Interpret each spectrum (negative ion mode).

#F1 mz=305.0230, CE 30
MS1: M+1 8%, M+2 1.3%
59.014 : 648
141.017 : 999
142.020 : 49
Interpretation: Probably not a sample metabolite as such: salt cluster ion, C8H12O8Na3-. Confidence 0.96. RT = 1.9 min

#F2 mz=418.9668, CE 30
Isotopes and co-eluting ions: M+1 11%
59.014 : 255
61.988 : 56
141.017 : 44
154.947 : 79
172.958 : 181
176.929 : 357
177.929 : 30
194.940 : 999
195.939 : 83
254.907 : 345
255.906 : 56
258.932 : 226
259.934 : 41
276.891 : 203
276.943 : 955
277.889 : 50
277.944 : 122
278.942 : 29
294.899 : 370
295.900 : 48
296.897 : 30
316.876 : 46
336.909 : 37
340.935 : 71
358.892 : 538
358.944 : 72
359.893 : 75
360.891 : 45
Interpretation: Likely inorganic or metal-containing ion. Confidence 0.80. RT = 1.9 min

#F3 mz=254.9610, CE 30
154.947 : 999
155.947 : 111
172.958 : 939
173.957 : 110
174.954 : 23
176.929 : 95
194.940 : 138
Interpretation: Likely inorganic or metal-containing ion. Confidence 0.80. RT = 1.9 min

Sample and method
Organism: Homo sapiens
Acquired on: Thermo Q Exactive Orbitrap
This injection: clinical group: healthy control; treatment: placebo; material: blood serum; sample source: Blood serum; chromatography: Reversed phase; ACQUITY UPLC BEH C18 (50 x 2.1 mm, 1.7 µm)
Data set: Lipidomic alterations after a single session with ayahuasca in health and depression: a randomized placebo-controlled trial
